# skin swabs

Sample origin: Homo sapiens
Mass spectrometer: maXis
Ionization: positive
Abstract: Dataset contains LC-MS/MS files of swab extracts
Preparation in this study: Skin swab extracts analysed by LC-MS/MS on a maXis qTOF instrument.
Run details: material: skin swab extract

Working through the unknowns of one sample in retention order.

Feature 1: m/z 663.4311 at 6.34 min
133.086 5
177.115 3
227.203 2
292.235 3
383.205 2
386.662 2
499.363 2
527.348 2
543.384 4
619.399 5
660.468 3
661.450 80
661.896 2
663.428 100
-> Composition C32H64NaO12+; not identified further. Another ion of the same compound would help confirm this.

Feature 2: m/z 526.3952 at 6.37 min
89.060 6 C4H9O2+
133.086 10 C6H13O3+
227.200 100 C14H27O2+
228.206 12
247.201 3
291.236 4
311.204 3
451.233 3
495.252 3
509.366 22 C26H53O9+ (loss of NH3)
510.370 10
518.837 4
523.276 3
526.392 39 C26H56NO9+ precursor
-> Likely CCCCCCCCCCCC(=O)OCCOCCOCCOCCOCCOCCOCCO or a close isomer (C26H52O9, [M+NH4]+).
Ranked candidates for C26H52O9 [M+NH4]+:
  CCCCCCCCCCCC(=O)OCCOCCOCCOCCOCCOCCOCCO: 70%
  something else: 30%

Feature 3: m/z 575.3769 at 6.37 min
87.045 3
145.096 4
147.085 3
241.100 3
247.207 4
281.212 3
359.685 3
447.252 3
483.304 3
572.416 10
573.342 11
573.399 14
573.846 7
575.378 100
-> Composition C28H56NaO10+; not identified further. Another ion of the same compound would help confirm this.

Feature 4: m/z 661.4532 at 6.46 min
87.044 6 C4H7O2+
121.065 7 C8H9O+
131.071 6 C6H11O3+
133.086 28 C6H13O3+
165.092 9 C10H13O2+
175.096 5 C8H15O4+
177.113 18 C8H17O4+
221.141 7 C10H21O5+
247.206 21 C17H27O+
291.232 20 C19H31O2+
317.247 6 C21H33O2+
335.256 6 C21H35O3+
535.311 7 C26H47O11+ (loss of C9H18)
661.452 100 C35H65O11+ precursor
-> C35H65O11+; most likely C35H64O11 as [M+H]+. No structure assigned.
Ranked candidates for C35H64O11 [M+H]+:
  CCCCCCCCCc1ccc(OCCOCCOCCOCCOCCOCCOCCOCCOCCOCCO)cc1: 24%
  CCCCCCCCCc1ccccc1OCCOCCOCCOCCOCCOCCOCCOCCOCCOCCO: 6%
  CCCCCCC(C)(C)c1ccc(OCCOCCOCCOCCOCCOCCOCCOCCOCCOCCO)cc1: 4%
  something else: 66%

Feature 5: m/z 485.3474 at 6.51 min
89.061 14
121.064 13 C8H9O+
133.086 23
165.091 27 C10H13O2+
177.112 17
247.204 14 C17H27O+
271.157 9 C14H23O5+
291.231 31 C19H31O2+ (loss of C8H18O5)
292.236 10
335.261 7 C21H35O3+ (loss of C6H14O4)
359.208 81 C18H31O7+ (loss of C9H18)
360.213 24
441.331 8
485.347 100 C27H49O7+ precursor
-> Tentatively CCCCCCC(C)(C)c1ccc(OCCOCCOCCOCCOCCOCCO)cc1 (C27H48O7, [M+H]+).
Ranked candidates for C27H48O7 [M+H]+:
  CCCCCCC(C)(C)c1ccc(OCCOCCOCCOCCOCCOCCO)cc1: 50%
  CCCCCCCCCc1ccc(OCCOCCOCCOCCOCCOCCO)cc1: 4%
  something else: 46%

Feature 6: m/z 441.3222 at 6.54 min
89.058 6
121.063 6 C8H9O+
133.087 30
165.090 15 C10H13O2+
209.117 18 C12H17O3+
215.087 5
215.184 5
247.205 11 C17H27O+ (loss of C8H18O5)
271.155 9 C14H23O5+ (loss of C11H22O)
291.233 18 C19H31O2+ (loss of C6H14O4)
315.179 100 C16H27O6+ (loss of C9H18)
316.184 22
439.325 7
441.323 65 C25H45O6+ precursor
-> C25H45O6+; most likely C25H44O6 as [M+H]+. No structure assigned. This scan alone may not settle the call.
Ranked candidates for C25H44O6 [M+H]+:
  CCCCCCC(C)(C)c1ccc(OCCOCCOCCOCCOCCO)cc1: 28%
  CCCCCCCCCc1ccc(OCCOCCOCCOCCOCCO)cc1: 15%
  something else: 57%

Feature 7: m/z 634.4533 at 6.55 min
133.086 8 C6H13O3+
149.099 3
165.089 4 C10H13O2+
177.112 5 C8H17O4+
191.106 2 C12H15O2+
209.116 3 C12H17O3+
247.207 8 C17H27O+
273.223 2 C19H29O+
291.235 10 C19H31O2+
292.227 2 C18H30NO2+
335.259 4 C21H35O3+
617.424 19 C33H61O10+ (loss of NH3)
618.431 8
634.451 100 C33H64NO10+ precursor
-> [M+NH4]+ of C33H60O10, probably Nonoxynol-9, CCCCCCCCCc1ccc(OCCOCCOCCOCCOCCOCCOCCOCCOCCO)cc1.
Ranked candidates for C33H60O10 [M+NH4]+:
  Nonoxynol-9, CCCCCCCCCc1ccc(OCCOCCOCCOCCOCCOCCOCCOCCOCCO)cc1: 77%
  CCC(C)CCC(CC)c1ccc(OCCOCCOCCOCCOCCOCCOCCOCCOCCO)cc1: 8%
  CCC(C)CC(C)(CC)c1ccc(OCCOCCOCCOCCOCCOCCOCCOCCOCCO)cc1: 5%
  something else: 10%

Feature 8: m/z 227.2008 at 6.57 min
83.084 23 C6H11+ (loss of C8H16O2)
93.072 15 C7H9+ (loss of C7H18O2)
97.102 25 C7H13+ (loss of C7H14O2)
111.080 31 C7H11O+ (loss of C7H16O)
125.093 12
135.117 13
149.134 13 C11H17+ (loss of C3H10O2)
151.146 11
153.128 23 C10H17O+ (loss of C4H10O)
157.114 14
191.179 59 C14H23+ (loss of 2 H2O)
192.191 16
209.191 100 C14H25O+ (loss of H2O)
227.201 30 C14H27O2+ precursor
-> C14H27O2+; most likely C14H26O2 as [M+H]+. No structure assigned.

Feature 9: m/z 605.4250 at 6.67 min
89.059 7 C4H9O2+
113.060 3 C6H9O2+
133.088 11
149.151 3
165.088 3
177.117 5
191.105 4
261.221 6
305.248 11
587.413 19 C30H60NaO9+ (loss of H2O)
588.415 7
589.431 5
603.409 4
605.426 100 C30H62NaO10+ precursor
-> Tentatively Polidocanol, CCCCCCCCCCCCOCCOCCOCCOCCOCCOCCOCCOCCOCCO or a related isomer (C30H62O10, [M+Na]+). Another ion of the same compound would help confirm this.

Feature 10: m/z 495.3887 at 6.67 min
85.101 8 C6H13+
89.060 33 C4H9O2+
113.131 9 C8H17+
117.089 9
133.088 68
169.197 11
177.113 32 C8H17O4+
213.222 16 C14H29O+
257.250 37 C16H33O2+
301.273 21 C18H37O3+ (loss of C8H18O5)
327.200 40 C14H31O8+ (loss of C12H24)
328.212 11
476.387 15
495.387 100 C26H55O8+ precursor
-> C26H55O8+; most likely C26H54O8 as [M+H]+. No structure assigned.
Ranked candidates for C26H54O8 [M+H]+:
  Dodecylheptaglycol, CCCCCCCCCCCCOCCOCCOCCOCCOCCOCCOCCO: 48%
  something else: 52%

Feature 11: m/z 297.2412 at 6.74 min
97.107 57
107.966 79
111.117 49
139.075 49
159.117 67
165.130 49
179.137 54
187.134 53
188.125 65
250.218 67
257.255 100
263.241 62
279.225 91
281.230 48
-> Composition C16H34NaO3+; not identified further. Another ion of the same compound would help confirm this.

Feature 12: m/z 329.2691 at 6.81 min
109.099 15
121.101 25 C9H13+
123.118 16 C9H15+
125.095 10 C8H13O+
137.132 13 C10H17+ (loss of C9H20O4)
141.131 13
219.210 60 C16H27+ (loss of C3H10O4)
237.220 100 C16H29O+ (loss of C3H8O3)
256.241 13
268.263 13
307.223 12
311.253 30
327.375 26
329.270 23 C19H37O4+ precursor
-> Likely the lipid MG 16:1 (C19H36O4, [M+H]+).

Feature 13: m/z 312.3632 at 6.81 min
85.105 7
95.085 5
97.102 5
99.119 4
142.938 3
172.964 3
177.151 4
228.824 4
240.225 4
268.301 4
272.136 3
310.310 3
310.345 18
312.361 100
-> Tentative composition C21H46N+.

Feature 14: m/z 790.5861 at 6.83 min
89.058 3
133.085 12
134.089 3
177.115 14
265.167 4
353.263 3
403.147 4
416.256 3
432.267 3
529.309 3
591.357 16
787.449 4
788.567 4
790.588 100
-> Small ions: 89.058 C4H9O2+. Often a marker: 89.058 (polyethylene glycol unit); isomers are possible.

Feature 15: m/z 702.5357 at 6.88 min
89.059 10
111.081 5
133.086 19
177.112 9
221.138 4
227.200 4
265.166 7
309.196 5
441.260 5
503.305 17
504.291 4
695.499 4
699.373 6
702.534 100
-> Tentative composition C35H76NO12+.

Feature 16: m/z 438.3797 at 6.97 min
89.061 10
133.086 20
170.155 4 C10H20NO+
177.110 5
203.183 5
239.150 100 C10H23O6+ (loss of C13H29N)
240.154 9
285.224 4
337.327 4
398.172 7
409.350 5
421.350 10 C23H49O6+ (loss of NH3)
422.357 6
438.378 13 C23H52NO6+ precursor
-> C23H52NO6+; most likely C23H48O6 as [M+NH4]+. No structure assigned.
Ranked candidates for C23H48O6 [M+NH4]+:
  2-[2-[2-[2-(2-tridecoxyethoxy)ethoxy]ethoxy]ethoxy]ethanol, CCCCCCCCCCCCCOCCOCCOCCOCCOCCO: 16%
  CCCCCCCCCCCC(C)OCCOCCOCCOCCOCCO (in silico): 12%
  something else: 72%

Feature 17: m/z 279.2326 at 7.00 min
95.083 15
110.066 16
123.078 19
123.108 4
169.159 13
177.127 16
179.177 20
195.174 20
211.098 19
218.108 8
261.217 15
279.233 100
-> Composition C18H31O2+; not identified further. This scan alone may not settle the call.

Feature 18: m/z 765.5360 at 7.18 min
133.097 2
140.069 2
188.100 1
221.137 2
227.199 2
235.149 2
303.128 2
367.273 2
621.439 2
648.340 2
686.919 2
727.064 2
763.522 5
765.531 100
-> Tentative composition C38H78NaO13+. Another ion of the same compound would help confirm this.

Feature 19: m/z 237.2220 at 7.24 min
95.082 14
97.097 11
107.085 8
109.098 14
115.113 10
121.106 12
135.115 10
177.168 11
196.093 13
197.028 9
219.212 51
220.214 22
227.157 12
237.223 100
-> C16H29O+; most likely C16H28O as [M+H]+. No structure assigned.

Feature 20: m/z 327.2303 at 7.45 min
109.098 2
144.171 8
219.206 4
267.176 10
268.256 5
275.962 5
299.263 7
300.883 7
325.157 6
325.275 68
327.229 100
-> Tentative composition C20H32NaO2+. Another ion of the same compound would help confirm this.

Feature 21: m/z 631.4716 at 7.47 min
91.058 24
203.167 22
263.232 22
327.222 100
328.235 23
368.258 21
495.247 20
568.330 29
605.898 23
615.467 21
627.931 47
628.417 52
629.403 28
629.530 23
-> Tentative composition C40H64NaO4+. This scan alone may not settle the call. Much of the strong signal is not assigned to this ion.

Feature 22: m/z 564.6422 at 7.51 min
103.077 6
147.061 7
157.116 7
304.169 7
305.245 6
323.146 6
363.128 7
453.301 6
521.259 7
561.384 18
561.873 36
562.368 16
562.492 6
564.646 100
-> Small ions: 103.077 C5H11O2+.

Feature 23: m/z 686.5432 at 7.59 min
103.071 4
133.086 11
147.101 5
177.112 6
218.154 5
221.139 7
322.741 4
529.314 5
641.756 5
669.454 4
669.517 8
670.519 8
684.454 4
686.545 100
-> Formula candidates: C39H77NO6P+ (64% of fragment height). Losses from the precursor: NH3 to 669.517.

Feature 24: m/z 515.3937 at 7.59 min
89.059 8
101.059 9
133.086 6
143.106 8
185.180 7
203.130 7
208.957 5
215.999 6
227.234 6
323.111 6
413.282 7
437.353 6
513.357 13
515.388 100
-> Tentative composition C27H56NaO7+. Another ion of the same compound would help confirm this.

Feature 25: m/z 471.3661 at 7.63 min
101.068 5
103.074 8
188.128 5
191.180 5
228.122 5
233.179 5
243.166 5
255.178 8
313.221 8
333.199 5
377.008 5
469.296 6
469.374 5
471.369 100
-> Tentative composition C25H52NaO6+. Another ion of the same compound would help confirm this.

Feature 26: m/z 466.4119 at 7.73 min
80.947 8
103.075 9 C5H11O2+
131.077 14
133.090 15
147.077 13
177.110 7
239.154 12
373.221 12
388.796 7
406.299 13
408.780 8
449.384 100 C25H53O6+ (loss of NH3)
450.374 10
464.293 10
-> Tentatively CCCCCCCCCCCCCCCOCCOCCOCCOCCOCCO or a related isomer (C25H52O6, [M+NH4]+). This scan alone may not settle the call.
Ranked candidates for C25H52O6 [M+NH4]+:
  CCCCCCCCCCCCCCCOCCOCCOCCOCCOCCO: 51%
  something else: 49%

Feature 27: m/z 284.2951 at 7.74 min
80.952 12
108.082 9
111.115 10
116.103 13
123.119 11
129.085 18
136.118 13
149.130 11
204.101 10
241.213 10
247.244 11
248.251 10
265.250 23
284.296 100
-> Tentative composition C18H38NO+.

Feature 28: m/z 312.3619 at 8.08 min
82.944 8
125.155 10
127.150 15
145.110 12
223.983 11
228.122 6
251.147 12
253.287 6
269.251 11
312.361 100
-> Tentative composition C21H46N+.

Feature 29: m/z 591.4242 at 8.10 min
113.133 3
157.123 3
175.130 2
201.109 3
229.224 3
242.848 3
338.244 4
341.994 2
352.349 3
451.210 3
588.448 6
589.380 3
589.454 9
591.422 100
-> Small ions: 113.133 C8H17+.
